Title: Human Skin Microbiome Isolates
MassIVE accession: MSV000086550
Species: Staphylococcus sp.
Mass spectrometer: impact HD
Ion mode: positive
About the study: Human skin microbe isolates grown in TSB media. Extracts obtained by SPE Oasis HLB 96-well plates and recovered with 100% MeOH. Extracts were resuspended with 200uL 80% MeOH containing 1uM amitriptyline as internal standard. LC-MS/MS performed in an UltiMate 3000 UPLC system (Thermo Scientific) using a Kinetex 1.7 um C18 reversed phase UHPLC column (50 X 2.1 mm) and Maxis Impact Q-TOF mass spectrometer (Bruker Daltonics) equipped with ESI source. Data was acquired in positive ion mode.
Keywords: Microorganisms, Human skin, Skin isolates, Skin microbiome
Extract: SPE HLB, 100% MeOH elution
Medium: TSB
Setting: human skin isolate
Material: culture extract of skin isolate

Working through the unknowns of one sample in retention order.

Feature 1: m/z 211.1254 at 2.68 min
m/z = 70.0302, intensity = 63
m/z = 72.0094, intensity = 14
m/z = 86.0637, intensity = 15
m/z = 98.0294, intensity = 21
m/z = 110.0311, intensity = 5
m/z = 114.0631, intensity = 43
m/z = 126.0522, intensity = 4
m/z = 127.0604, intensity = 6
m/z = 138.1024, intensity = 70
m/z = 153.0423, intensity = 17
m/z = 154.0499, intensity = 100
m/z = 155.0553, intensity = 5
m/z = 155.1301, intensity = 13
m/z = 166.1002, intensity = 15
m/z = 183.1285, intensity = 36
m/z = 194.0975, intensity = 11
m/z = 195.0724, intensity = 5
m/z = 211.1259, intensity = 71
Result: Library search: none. No formula scored well. Neutral losses: NH3 to 194.0975.

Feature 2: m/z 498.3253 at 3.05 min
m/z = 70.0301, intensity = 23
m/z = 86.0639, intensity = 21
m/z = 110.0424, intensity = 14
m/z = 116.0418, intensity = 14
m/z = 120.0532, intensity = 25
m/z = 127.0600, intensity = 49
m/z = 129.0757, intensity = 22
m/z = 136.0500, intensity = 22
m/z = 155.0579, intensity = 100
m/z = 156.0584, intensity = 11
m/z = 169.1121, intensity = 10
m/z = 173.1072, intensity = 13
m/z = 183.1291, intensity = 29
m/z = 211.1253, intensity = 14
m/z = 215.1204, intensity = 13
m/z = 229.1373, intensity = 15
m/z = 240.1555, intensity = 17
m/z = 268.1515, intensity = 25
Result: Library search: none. No formula scored well. Small ions: 173.1072 C11H13N2+, 136.0500 C6H6N3O+.

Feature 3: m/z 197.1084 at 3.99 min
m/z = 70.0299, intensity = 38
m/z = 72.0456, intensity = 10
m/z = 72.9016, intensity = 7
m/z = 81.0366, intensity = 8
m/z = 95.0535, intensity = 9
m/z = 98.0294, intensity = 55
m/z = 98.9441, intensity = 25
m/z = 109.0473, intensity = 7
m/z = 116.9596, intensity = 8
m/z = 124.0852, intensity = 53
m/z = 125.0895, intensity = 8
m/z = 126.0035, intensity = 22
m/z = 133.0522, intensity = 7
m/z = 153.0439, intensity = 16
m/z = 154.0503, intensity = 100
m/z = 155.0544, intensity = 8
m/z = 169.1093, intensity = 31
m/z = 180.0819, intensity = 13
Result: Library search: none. No formula scored well. Neutral losses: NH3 to 180.0819.

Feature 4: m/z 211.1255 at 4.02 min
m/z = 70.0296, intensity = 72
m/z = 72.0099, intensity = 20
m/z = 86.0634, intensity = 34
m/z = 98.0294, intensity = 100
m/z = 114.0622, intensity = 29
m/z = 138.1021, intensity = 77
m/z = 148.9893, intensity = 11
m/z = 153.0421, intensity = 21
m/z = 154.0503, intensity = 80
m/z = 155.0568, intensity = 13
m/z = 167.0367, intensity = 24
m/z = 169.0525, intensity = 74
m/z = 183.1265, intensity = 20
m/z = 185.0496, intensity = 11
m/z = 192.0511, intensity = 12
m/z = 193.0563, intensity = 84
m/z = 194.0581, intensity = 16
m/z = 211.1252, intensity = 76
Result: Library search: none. No formula scored well.

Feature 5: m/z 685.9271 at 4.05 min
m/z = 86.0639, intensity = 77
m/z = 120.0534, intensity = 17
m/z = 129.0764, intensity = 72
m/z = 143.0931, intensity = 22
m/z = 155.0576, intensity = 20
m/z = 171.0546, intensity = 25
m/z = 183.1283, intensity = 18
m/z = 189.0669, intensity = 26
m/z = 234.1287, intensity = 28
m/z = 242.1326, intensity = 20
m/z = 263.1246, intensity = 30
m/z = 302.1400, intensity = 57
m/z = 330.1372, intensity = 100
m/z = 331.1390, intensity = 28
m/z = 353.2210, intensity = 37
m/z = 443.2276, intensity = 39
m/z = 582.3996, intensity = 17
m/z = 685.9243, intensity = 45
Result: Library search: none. No formula scored well. Small ions: 143.0931 C5H11N4O+.

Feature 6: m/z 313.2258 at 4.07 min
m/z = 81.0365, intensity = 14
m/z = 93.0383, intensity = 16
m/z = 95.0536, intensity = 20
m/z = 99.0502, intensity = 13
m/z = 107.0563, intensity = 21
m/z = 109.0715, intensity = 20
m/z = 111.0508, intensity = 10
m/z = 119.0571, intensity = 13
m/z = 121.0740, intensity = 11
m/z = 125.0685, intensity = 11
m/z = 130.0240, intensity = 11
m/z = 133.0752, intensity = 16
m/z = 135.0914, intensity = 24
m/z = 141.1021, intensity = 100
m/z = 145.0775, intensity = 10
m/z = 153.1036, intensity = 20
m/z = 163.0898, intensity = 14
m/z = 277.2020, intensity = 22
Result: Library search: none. No formula scored well. Small ions: 141.1021 C7H13N2O+, 135.0914 C8H11N2+.

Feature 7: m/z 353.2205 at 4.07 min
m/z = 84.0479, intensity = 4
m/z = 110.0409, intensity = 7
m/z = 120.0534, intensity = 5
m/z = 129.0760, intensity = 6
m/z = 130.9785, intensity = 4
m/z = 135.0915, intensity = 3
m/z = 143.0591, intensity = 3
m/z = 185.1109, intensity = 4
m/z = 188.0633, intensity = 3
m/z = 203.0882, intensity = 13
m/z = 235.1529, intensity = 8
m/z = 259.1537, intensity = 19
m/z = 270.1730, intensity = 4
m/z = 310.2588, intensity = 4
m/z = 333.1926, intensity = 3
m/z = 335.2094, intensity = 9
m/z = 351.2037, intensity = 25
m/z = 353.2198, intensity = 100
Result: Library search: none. No formula scored well. Neutral losses: H2O to 335.2094. Small ions: 135.0915 C8H11N2+.

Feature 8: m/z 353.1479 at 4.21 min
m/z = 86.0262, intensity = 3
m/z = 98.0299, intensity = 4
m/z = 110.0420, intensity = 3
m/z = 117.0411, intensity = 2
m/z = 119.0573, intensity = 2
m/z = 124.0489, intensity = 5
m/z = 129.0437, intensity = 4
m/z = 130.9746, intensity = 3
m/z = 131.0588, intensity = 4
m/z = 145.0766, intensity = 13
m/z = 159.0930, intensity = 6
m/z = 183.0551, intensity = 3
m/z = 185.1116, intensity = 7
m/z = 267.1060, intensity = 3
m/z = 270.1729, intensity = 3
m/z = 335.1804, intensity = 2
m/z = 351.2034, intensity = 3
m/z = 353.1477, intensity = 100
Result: Ion formula probably C18H22N2NaO4+. This scan alone may not settle the call.

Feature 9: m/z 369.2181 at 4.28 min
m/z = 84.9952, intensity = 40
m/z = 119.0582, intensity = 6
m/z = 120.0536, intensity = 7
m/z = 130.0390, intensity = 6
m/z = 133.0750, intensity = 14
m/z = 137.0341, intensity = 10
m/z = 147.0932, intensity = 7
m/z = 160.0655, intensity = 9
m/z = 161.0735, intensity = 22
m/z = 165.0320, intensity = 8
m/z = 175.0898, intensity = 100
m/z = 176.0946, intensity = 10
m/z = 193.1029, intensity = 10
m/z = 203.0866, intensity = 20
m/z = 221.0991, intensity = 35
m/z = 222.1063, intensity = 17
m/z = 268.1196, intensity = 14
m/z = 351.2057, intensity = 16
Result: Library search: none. No formula scored well. Neutral losses: H2O to 351.2057. Small ions: 137.0341 C6H5N2O2+.

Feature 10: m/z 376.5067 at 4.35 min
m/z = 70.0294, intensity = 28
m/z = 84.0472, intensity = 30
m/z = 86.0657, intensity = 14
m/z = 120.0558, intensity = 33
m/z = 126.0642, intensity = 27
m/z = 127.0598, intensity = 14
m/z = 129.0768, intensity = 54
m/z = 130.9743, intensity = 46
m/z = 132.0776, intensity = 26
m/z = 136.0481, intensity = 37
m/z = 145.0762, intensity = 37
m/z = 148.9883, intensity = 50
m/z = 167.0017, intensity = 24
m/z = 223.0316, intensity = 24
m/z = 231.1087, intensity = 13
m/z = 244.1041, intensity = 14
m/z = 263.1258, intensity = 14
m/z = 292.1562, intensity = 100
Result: Likely inorganic or metal-containing ion. This scan alone may not settle the call. (p = 0.78)

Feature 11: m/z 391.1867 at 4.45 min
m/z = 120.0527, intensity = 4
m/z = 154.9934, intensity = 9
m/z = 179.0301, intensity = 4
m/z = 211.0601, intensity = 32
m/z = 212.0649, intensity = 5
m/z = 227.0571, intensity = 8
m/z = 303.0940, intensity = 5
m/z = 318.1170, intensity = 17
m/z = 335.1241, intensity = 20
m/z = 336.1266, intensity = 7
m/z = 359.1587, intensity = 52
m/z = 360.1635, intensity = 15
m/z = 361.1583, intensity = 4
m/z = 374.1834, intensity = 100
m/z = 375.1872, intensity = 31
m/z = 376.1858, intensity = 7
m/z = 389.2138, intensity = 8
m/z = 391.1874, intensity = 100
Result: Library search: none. No formula scored well. Neutral losses: CH4O to 359.1587, C4H8 to 335.1241.

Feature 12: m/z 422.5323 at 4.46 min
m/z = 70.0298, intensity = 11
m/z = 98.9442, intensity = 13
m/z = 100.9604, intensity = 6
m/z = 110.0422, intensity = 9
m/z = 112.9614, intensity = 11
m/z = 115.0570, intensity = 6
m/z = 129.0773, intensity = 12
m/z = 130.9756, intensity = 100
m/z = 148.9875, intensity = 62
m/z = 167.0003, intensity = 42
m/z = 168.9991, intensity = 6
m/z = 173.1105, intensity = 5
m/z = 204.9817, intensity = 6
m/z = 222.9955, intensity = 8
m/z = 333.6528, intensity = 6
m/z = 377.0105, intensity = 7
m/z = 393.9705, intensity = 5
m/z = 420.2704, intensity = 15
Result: Likely inorganic or metal-containing ion. (p = 0.80)

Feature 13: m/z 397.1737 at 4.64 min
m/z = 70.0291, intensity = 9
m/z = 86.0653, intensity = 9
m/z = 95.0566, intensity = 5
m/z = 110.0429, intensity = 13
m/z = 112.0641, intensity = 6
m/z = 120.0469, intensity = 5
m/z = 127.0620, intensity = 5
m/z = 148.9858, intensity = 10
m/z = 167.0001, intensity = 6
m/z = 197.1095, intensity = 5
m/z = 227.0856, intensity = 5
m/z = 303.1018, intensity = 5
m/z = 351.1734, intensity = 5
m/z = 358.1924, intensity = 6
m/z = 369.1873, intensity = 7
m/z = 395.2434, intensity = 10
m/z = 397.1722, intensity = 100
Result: Ion formula probably C20H26N2NaO5+. This scan alone may not settle the call.

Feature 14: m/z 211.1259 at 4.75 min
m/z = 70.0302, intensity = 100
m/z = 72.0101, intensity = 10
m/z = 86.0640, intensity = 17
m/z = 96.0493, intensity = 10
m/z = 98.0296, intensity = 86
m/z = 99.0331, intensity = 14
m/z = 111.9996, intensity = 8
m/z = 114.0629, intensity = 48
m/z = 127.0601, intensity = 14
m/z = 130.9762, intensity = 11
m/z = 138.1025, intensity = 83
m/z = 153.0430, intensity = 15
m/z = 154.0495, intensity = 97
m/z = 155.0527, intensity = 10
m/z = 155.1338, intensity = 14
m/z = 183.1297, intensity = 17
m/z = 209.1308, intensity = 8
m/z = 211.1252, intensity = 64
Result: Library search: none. No formula scored well. Neutral losses: CO to 183.1297.

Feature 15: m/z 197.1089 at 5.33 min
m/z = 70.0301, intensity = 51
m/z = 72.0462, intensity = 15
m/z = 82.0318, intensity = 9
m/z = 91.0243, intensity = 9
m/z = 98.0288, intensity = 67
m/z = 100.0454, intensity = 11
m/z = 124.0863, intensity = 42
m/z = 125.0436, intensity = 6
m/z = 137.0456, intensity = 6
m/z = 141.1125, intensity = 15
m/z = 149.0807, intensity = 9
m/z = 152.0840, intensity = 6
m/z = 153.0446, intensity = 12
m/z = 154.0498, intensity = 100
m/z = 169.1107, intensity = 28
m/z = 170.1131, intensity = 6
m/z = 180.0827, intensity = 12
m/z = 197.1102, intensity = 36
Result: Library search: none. No formula scored well. Neutral losses: NH3 to 180.0827.

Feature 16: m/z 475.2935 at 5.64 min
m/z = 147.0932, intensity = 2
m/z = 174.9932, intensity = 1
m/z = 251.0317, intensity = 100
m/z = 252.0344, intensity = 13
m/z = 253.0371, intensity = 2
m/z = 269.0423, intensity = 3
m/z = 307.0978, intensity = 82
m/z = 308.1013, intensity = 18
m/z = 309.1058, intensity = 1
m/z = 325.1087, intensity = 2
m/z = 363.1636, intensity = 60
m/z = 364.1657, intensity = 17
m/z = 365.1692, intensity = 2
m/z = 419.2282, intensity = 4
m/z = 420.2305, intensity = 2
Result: Ion formula probably C26H35N8O+. This ion alone may not settle the call. Much of the strong signal is not assigned to this ion.

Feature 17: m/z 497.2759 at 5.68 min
m/z = 86.0278, intensity = 2
m/z = 132.0755, intensity = 14
m/z = 145.0782, intensity = 4
m/z = 146.0769, intensity = 2
m/z = 150.0886, intensity = 10, label = C7H13NNaO+
m/z = 212.0409, intensity = 10, label = C7H5N6NaO+•
m/z = 230.0528, intensity = 15
m/z = 308.1017, intensity = 2
m/z = 309.1144, intensity = 2
m/z = 311.2815, intensity = 15
m/z = 325.1446, intensity = 2, label = C21H17N4+
m/z = 385.1457, intensity = 5
m/z = 386.1481, intensity = 2
m/z = 441.2115, intensity = 29, label = C22H26N8NaO+ (loss of C4H8)
m/z = 442.2130, intensity = 9
m/z = 443.2228, intensity = 3
m/z = 495.4323, intensity = 3
m/z = 497.2754, intensity = 100, label = C26H34N8NaO+ precursor
Result: Ion formula probably C26H34N8NaO+. This scan alone may not settle the call. (p = 0.78)

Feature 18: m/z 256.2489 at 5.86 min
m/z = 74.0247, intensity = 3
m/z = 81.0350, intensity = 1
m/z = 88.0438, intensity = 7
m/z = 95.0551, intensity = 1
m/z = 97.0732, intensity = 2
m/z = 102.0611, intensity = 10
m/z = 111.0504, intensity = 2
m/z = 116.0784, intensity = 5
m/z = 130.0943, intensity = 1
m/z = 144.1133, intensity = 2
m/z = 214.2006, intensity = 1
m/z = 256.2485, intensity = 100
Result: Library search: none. No formula scored well. Neutral losses: C3H6 to 214.2006.

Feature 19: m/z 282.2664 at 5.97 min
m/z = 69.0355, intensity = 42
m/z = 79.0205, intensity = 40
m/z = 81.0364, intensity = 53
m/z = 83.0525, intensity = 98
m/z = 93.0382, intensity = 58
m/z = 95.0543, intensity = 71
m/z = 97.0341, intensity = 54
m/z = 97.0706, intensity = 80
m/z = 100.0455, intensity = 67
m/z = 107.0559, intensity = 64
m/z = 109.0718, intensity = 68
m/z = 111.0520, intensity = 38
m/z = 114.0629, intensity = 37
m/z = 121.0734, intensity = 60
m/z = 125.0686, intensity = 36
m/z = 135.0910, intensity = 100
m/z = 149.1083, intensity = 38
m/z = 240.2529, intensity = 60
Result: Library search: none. No formula scored well.

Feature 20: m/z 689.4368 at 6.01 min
m/z = 95.0529, intensity = 1
m/z = 109.0725, intensity = 2
m/z = 123.0893, intensity = 2
m/z = 137.1058, intensity = 1
m/z = 176.9779, intensity = 1
m/z = 194.9832, intensity = 100
m/z = 195.9847, intensity = 3
m/z = 196.9883, intensity = 1
m/z = 211.1260, intensity = 2
m/z = 369.3228, intensity = 2
m/z = 475.2420, intensity = 1
m/z = 495.4381, intensity = 26, label = C29H60NaO4+
m/z = 496.4379, intensity = 7
m/z = 497.4401, intensity = 2
m/z = 517.4174, intensity = 5
m/z = 519.4308, intensity = 1
m/z = 521.4517, intensity = 5
m/z = 689.4391, intensity = 12, label = C34H67NaO10P+ precursor
Result: Ion formula probably C34H67NaO10P+.

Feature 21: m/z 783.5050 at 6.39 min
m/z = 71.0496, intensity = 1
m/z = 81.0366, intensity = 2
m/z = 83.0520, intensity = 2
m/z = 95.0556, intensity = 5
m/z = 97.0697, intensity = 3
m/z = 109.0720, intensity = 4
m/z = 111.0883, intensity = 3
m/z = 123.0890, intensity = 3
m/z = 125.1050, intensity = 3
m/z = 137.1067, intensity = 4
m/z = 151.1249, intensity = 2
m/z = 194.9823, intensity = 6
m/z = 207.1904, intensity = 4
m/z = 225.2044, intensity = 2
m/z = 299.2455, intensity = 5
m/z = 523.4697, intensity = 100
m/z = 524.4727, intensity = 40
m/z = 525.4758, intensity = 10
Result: Ion formula probably C39H76O13P+.

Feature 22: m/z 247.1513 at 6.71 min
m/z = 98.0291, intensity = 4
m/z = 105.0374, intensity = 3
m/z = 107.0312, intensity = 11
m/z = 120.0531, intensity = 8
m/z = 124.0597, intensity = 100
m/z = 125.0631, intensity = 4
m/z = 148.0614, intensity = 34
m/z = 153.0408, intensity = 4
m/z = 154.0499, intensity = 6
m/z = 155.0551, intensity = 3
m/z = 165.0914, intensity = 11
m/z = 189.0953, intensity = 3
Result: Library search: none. No formula scored well.

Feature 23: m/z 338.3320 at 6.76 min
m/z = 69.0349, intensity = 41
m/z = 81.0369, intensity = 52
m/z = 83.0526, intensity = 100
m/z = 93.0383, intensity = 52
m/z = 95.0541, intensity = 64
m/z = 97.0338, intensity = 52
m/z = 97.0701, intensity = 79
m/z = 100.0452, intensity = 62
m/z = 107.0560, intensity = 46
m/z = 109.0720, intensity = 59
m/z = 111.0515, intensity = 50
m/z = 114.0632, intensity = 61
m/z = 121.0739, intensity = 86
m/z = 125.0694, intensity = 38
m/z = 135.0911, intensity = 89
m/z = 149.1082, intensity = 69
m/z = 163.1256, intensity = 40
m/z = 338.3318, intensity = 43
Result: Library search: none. No formula scored well.

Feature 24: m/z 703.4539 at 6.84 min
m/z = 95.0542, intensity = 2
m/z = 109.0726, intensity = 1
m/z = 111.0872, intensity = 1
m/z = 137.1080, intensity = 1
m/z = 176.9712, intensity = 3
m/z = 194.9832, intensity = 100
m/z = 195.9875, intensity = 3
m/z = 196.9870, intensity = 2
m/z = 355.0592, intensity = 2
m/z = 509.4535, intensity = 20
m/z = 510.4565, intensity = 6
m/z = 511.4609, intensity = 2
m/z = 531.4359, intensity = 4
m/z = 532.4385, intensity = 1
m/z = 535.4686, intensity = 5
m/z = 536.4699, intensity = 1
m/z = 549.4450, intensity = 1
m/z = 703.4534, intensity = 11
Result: Ion formula probably C35H69NaO10P+. This ion alone may not settle the call.

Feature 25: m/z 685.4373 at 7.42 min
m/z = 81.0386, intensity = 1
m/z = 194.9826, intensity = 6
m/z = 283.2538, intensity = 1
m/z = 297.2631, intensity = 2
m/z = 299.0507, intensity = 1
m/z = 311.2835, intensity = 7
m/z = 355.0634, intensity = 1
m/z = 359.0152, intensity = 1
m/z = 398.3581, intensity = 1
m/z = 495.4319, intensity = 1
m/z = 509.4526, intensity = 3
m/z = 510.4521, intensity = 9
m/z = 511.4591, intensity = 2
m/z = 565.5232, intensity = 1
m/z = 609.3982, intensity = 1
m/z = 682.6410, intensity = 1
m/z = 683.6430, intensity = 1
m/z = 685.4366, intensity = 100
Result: The ion is C42H63NaO4P+. This ion alone may not settle the call.
